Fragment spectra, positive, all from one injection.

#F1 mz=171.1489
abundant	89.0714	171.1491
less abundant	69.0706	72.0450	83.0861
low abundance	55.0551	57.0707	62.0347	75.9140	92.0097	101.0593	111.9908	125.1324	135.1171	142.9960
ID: [M+H]+ of C9H18N2O; best candidate, uncertain: 3-Cyclohexyl-1,1-dimethylurea, CN(C)C(=O)NC1CCCCC1. Elutes at 23.7 min.
Chance of each structure for C9H18N2O [M+H]+: 0.60 3-Cyclohexyl-1,1-dimethylurea, CN(C)C(=O)NC1CCCCC1; 0.40 not listed
Fragment ions: m/z 55.0551 C4H7+ loss of C5H12N2O; m/z 57.0707 C4H9+ loss of C5H10N2O; m/z 69.0706 C5H9+ loss of C4H10N2O; m/z 72.0450 C3H6NO+ loss of C6H13N; m/z 83.0861 C6H11+ loss of C3H8N2O; m/z 89.0714 C3H9N2O+ loss of C6H10; m/z 171.1491 precursor

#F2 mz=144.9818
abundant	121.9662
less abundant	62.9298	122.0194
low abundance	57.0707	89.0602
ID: Likely inorganic or metal-containing ion. A better scan would help confirm this. Elutes at 23.8 min.

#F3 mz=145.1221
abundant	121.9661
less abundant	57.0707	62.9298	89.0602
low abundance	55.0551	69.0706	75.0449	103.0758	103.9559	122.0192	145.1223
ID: Ion formula C8H17O2+; adduct and structure open. Much of the strong signal is not assigned to this ion. Elutes at 23.6 min.

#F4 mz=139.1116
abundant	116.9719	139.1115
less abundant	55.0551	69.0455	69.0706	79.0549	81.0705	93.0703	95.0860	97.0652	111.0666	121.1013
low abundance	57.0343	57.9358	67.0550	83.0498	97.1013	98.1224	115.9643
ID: Ion formula C9H15O+; adduct and structure open. Elutes at 23.6 min.
Fragment ions: m/z 55.0551 C4H7+ loss of C5H8O; m/z 57.0343 C3H5O+ loss of C6H10; m/z 67.0550 C5H7+ loss of C4H8O; m/z 69.0706 C5H9+ loss of C4H6O; m/z 79.0549 C6H7+ loss of C3H8O; m/z 81.0705 C6H9+ loss of C3H6O; m/z 83.0498 C5H7O+ loss of C4H8; m/z 93.0703 C7H9+ loss of C2H6O; m/z 95.0860 C7H11+ loss of C2H4O; m/z 97.0652 C6H9O+ loss of C3H6; m/z 97.1013 C7H13+ loss of C2H2O; m/z 121.1013 C9H13+ loss of H2O; m/z 139.1115 precursor

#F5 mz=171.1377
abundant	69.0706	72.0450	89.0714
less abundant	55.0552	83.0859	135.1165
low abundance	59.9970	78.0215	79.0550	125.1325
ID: Ion C10H19O2+, likely [M+H]+ of C10H18O2; structure open. Elutes at 23.6 min.

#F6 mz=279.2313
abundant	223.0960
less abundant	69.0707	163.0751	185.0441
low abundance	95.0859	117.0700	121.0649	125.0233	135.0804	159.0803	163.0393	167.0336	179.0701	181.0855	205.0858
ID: Ion formula probably C18H31O2+. This spectrum alone may not be enough to confirm it. Much of the strong signal is not assigned to this ion. Elutes at 23.8 min.

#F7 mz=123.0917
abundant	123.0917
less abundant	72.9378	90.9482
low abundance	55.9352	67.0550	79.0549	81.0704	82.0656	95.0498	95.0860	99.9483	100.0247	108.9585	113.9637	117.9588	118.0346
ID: Ion formula probably C7H11N2+. This spectrum alone may not be enough to confirm it. Elutes at 23.7 min.

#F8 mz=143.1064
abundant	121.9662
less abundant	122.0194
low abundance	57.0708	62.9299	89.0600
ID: Ion formula C8H15O2+; adduct and structure open. A better scan would help confirm this. Much of the strong signal is not assigned to this ion. Elutes at 23.8 min.

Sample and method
Acquired on: Q Exactive
Sample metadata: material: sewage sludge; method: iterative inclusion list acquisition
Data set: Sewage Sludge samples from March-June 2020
